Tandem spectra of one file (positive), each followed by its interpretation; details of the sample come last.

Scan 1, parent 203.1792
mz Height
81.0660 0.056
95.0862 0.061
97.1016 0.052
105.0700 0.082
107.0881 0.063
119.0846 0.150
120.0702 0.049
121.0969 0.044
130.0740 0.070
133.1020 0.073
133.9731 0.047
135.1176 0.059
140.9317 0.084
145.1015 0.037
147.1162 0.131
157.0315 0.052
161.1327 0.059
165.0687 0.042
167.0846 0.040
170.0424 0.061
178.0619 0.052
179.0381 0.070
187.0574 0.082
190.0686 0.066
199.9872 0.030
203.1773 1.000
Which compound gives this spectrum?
The ion is C15H23+. Eluted at 6.9 min.

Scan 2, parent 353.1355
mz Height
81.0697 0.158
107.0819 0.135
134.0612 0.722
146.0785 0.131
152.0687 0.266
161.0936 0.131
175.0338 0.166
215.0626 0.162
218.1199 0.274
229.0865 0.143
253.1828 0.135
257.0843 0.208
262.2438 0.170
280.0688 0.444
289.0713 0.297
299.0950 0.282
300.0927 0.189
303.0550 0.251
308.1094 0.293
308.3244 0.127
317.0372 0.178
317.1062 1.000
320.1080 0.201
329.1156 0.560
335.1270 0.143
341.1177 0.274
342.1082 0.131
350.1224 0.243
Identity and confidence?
Ion formula probably C21H21O5+. This scan alone may not settle the call. Much of the strong signal is not assigned to this ion. Eluted at 7.1 min.

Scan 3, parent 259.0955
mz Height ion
172.0880 0.012
177.0563 0.019
184.0414 0.023
187.0427 0.012
189.0527 0.045 C11H9O3+ (loss of C4H6O)
190.0604 0.013
198.0685 0.011
201.0511 0.032
202.0222 0.014
202.0572 0.015
203.0600 0.014
205.0490 0.076 C11H9O4+ (loss of C4H6)
206.0537 0.030
213.0454 0.014
217.0486 0.075 C12H9O4+ (loss of C3H6)
217.0865 0.033 C13H13O3+ (loss of C2H2O)
226.0642 0.011
227.0688 0.042 C14H11O3+ (loss of CH4O)
229.0486 0.165 C13H9O4+ (loss of C2H6)
230.0535 0.026
231.0623 0.015
231.1046 0.024
235.0851 0.052
239.0039 0.014
241.0876 0.022 C15H13O3+ (loss of H2O)
244.0724 0.035
252.9475 0.017
259.0962 1.000 C15H15O4+ (precursor)
Identity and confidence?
Ion C15H15O4+, likely [M+H]+ of C15H14O4; structure open. Estimated probability 0.71. Eluted at 7.0 min.

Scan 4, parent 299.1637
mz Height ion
95.0544 0.025
128.0600 0.031
147.0442 0.133 C9H7O2+ (loss of C10H16O)
163.0280 0.020
175.0381 1.000 C10H7O3+ (loss of C9H16)
176.0426 0.112
189.0501 0.063
201.0554 0.023
203.0721 0.089
204.0718 0.033
212.9185 0.020
213.0524 0.022
217.0887 0.184
229.0874 0.028
231.1001 0.032
243.0962 0.076
244.1073 0.023
245.1072 0.020
250.9317 0.026
254.0449 0.021
274.0851 0.033
277.9193 0.024
278.1314 0.024
282.2835 0.045
283.0959 0.024
287.0872 0.040
288.1146 0.022
299.1630 0.179 C19H23O3+ (precursor)
What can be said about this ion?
Ion C19H23O3+, likely [M+H]+ of C19H22O3; structure open. This scan alone may not settle the call. Estimated probability 0.76. Eluted at 6.9 min.

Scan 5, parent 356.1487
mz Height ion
91.0540 0.096 C7H7+
119.0488 0.119 C8H7O+
121.0317 0.066
134.0596 1.000 C8H8NO+
135.0636 0.088
146.0710 0.131
152.0652 0.135
159.0909 0.084
161.0935 0.080
163.0376 0.094 C9H7O3+ (loss of C11H15NO2)
168.0807 0.068 C12H10N+ (loss of C8H12O5)
205.0858 0.174 C12H13O3+ (loss of C8H9NO2)
209.0629 0.074
218.1169 0.555 C13H16NO2+ (loss of C7H6O3)
219.1177 0.125
226.0960 0.080
229.0851 0.066 C14H13O3+ (loss of C6H9NO2)
233.2283 0.076
257.0795 0.256 C15H13O4+ (loss of C5H9NO)
272.1447 0.074
313.1383 0.084
322.0713 0.080
327.0616 0.096
331.0485 0.258
340.1248 0.076
349.0538 0.090
354.1346 0.354
356.1504 0.521 C20H22NO5+ (precursor)
Annotation?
Ion formula probably C20H22NO5+. Estimated probability 0.57. Eluted at 7.1 min.
Candidates for C20H21NO5 [M+H]+, with the chance of each: C=C(C)CC1N(c2cccc(OC)c2)C(=O)C2C(C(=O)O)C3C=CC21O3 13% | CCOc1ccc(C(CC(=O)O)N2Cc3ccccc3C2=O)cc1OC 5% | C=C(C)CC1N(c2ccc(OC)cc2)C(=O)C2C(C(=O)O)C3C=CC21O3 5% | not listed 77%

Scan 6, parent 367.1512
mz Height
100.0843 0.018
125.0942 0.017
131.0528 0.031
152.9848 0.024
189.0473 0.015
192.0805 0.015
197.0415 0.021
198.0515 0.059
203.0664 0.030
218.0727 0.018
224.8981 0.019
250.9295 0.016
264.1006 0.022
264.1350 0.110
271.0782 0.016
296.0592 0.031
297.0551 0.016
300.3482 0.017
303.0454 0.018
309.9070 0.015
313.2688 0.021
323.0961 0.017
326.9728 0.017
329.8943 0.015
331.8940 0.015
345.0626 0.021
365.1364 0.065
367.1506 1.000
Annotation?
Ion formula probably C20H24NaO5+. Eluted at 7.2 min.

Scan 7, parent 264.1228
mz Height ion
79.0520 0.071
113.0608 0.747 C6H9O2+ (loss of C8H9NO2)
114.0591 0.084
117.0548 0.041 C5H9O3+ (loss of C9H9NO)
128.9841 0.061
131.0473 0.149
134.0586 1.000 C8H8NO+ (loss of C6H10O3)
135.9416 0.044
154.0626 0.091
166.9939 0.098
168.0771 0.047
181.0886 0.057
184.1061 0.179
188.9699 0.054
193.0892 0.071
194.0393 0.112
195.0569 0.122
196.1155 0.078
199.1119 0.061
199.9653 0.041
209.1099 0.071
211.0739 0.084 C14H11O2+ (loss of 2 H2O + NH3)
212.9194 0.054
227.0372 0.118
239.9340 0.064
240.0182 0.074
254.0626 0.084
What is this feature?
Ion C14H18NO4+, likely [M+H]+ of C14H17NO4; structure open. Estimated probability 0.73. Eluted at 6.9 min.

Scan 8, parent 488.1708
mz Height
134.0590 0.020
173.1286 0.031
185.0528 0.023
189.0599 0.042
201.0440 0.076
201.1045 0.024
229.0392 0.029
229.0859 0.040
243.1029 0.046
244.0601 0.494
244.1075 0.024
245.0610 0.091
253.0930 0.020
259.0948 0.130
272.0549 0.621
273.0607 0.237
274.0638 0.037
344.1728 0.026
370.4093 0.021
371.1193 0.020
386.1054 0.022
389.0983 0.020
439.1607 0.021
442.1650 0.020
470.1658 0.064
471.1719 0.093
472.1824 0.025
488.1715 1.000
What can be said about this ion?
Ranked ion formulas (unconfirmed): C25H30NO7S+ 0.10. Eluted at 6.9 min.

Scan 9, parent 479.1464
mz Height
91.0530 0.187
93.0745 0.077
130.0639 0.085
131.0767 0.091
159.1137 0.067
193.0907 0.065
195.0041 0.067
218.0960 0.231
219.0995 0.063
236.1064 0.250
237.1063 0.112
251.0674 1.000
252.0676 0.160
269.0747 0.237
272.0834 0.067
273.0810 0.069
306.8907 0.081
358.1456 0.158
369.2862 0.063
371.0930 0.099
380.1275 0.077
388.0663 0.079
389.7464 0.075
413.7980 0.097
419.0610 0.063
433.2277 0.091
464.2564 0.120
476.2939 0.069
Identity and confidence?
The ion is C28H24NaO6+. This scan alone may not settle the call. Eluted at 7.2 min.

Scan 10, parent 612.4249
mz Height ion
119.0850 0.022 C9H11+
133.1001 0.017 C10H13+
135.1143 0.031
136.1189 0.020
137.1313 0.022 C10H17+
145.0983 0.019
147.1150 0.037
159.1141 0.020
175.1482 0.018 C13H19+
187.0386 0.055 C11H7O3+
187.1463 0.028 C14H19+
198.1140 0.019 C10H16NO3+
201.1641 0.030 C15H21+
213.1653 0.023 C16H21+
243.1007 0.029 C15H15O3+
295.2404 0.067 C22H31+
299.1628 0.056 C19H23O3+
300.1639 0.027
313.2485 0.024
401.1281 0.038
421.2352 0.022
492.3481 0.041 C32H46NO3+ (loss of C5H12O3)
509.3204 0.046
510.3598 0.033 C32H48NO4+ (loss of C5H10O2)
561.3079 0.026
561.8106 0.017
594.4177 0.026 C37H56NO5+ (loss of H2O)
612.4237 1.000 C37H58NO6+ (precursor)
What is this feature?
Ion formula probably C37H58NO6+. Estimated probability 0.58. Eluted at 7.3 min.

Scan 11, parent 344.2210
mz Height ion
133.1002 0.061 C10H13+
141.0561 0.068
155.0743 0.053
159.0456 0.070
166.1667 0.059
175.0380 0.053 C10H7O3+ (loss of C11H23N)
177.0458 0.086
187.0380 0.785 C11H7O3+ (loss of C10H23N)
188.0389 0.137
203.0422 0.055
213.0625 0.055
229.0929 0.065
233.1024 0.076
233.7632 0.061
236.1012 0.063
243.0679 0.080
243.0999 0.430 C15H15O3+ (loss of C6H15N)
244.0496 0.063
244.1047 0.149
273.1813 0.086
281.1511 0.057 C19H21O2+ (loss of C2H9NO)
299.1644 1.000 C19H23O3+ (loss of C2H7N)
300.1683 0.243
306.1912 0.108
314.1802 0.084
314.6796 0.059
323.1236 0.108
323.1943 0.078
What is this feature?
Ion formula probably C21H30NO3+. This scan alone may not settle the call. Estimated probability 0.80. Eluted at 7.3 min.

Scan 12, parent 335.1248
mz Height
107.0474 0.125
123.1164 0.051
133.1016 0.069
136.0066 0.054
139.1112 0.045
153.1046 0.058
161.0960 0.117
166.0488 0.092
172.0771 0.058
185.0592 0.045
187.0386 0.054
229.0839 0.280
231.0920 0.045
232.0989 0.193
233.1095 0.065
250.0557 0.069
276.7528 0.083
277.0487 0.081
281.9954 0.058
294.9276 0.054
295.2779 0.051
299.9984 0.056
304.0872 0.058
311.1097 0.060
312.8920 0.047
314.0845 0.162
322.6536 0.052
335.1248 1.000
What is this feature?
The ion is C19H20NaO4+. Another ion of the same compound would help confirm this. Eluted at 6.8 min.

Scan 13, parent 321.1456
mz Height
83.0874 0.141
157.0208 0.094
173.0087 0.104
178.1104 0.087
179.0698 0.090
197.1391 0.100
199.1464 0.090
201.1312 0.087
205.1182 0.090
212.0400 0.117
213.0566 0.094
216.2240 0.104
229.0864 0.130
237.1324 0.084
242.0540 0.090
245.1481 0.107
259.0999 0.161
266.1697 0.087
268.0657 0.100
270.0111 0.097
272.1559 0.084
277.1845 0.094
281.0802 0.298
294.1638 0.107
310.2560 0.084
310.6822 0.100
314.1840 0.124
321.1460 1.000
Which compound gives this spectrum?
Ion formula probably C19H22NaO3+. Another ion of the same compound would help confirm this. Much of the strong signal is not assigned to this ion. Eluted at 7.3 min.

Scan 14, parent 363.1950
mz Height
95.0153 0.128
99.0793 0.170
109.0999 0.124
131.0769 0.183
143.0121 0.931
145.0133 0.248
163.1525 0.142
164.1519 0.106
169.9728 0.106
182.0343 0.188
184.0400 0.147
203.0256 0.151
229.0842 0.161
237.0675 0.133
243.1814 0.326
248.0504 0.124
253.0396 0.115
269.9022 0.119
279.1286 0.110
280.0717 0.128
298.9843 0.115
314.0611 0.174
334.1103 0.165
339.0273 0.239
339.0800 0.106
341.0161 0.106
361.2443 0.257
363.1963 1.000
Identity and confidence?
Unassigned. Eluted at 7.1 min.

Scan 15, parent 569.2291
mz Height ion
181.0875 0.092
252.1352 0.087
258.0766 0.205 C14H12NO4+
259.0876 0.077 C17H11N2O+
266.1508 0.123
270.0754 0.217 C15H12NO4+
271.0847 0.064 C18H11N2O+
273.0624 0.121
282.1501 0.090 C18H20NO2+
286.0715 0.512 C15H12NO5+
287.0760 0.162
288.0868 0.712 C15H14NO5+
289.0902 0.081
314.1020 0.068 C17H16NO5+
338.1013 0.078 C19H16NO5+
368.1138 0.263 C20H18NO6+
386.1215 0.076 C20H20NO7+ (loss of C13H13N)
461.1458 0.105
480.1609 0.076 C33H22NO3+ (loss of H11NO4)
491.1891 0.078 C32H27O5+ (loss of CH6N2O2)
494.1820 0.167
495.1891 0.122 C30H27N2O5+ (loss of C3H6O2)
509.2062 0.908 C31H29N2O5+ (loss of C2H4O2)
510.2092 0.238
511.2170 0.070
567.1912 0.068
567.2462 0.739
569.2286 1.000 C33H33N2O7+ (precursor)
Which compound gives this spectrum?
Ion formula probably C33H33N2O7+. Estimated probability 0.79. Eluted at 6.9 min.

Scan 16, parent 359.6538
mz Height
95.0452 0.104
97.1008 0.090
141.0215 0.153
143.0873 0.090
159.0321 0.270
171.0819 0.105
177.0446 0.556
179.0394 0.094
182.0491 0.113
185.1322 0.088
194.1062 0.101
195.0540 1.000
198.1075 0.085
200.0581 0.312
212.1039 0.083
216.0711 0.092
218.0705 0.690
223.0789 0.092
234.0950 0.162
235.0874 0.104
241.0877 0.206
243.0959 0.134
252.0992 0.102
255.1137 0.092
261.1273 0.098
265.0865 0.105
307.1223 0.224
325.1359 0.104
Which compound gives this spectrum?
Fragments with one fitting formula: 97.1008 C7H13+. Eluted at 6.9 min.

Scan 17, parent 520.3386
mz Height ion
86.0940 0.069
108.0849 0.027
125.0055 0.030
181.1006 0.034
184.0728 1.000 C5H15NO4P+
185.0710 0.049
188.0691 0.031
189.0554 0.034
201.0558 0.033
215.1797 0.029
229.0816 0.076 C7H18O6P+
229.1241 0.026
261.1439 0.026
266.0742 0.034
272.0945 0.026
274.0446 0.026
292.2915 0.026
308.1081 0.026
311.0342 0.026
337.2766 0.030
344.8194 0.027
386.0193 0.034
398.1390 0.028
408.3751 0.034
416.1046 0.033
420.9642 0.033
438.8803 0.030
520.3394 0.384 C26H51NO7P+ (precursor)
What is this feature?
A weak lead: LPC 18:2, C26H50NO7P, [M+H]+. Estimated probability 0.57. Eluted at 6.8 min.

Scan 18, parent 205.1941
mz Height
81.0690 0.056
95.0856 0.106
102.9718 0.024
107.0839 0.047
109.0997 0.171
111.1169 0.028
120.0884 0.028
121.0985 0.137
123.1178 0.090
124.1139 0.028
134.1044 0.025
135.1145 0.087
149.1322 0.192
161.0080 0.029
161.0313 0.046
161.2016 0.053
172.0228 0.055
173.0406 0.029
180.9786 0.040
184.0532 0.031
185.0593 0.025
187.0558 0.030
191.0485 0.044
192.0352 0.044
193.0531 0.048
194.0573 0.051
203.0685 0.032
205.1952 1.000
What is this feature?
The ion is C15H25+. Eluted at 7.1 min.

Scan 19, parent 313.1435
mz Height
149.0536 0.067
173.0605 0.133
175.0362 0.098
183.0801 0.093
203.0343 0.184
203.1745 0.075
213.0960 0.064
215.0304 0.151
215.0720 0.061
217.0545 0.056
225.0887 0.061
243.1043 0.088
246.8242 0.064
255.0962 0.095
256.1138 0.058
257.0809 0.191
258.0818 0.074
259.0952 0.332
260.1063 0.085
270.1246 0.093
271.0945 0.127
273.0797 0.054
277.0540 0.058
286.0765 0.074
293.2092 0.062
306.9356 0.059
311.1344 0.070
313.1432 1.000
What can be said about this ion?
Ion C19H21O4+, likely [M+H]+ of C19H20O4; structure open. Eluted at 6.9 min.

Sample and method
Organism or sample type: Citrus sinensis
Mass spectrometer: maXis 4G
Preparation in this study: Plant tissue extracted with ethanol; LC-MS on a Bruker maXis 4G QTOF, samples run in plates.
Sample: hlb disease rating: 5; material: Roots; health: Sick; strain: Valencia; genotype: rootstock: Swingle
Data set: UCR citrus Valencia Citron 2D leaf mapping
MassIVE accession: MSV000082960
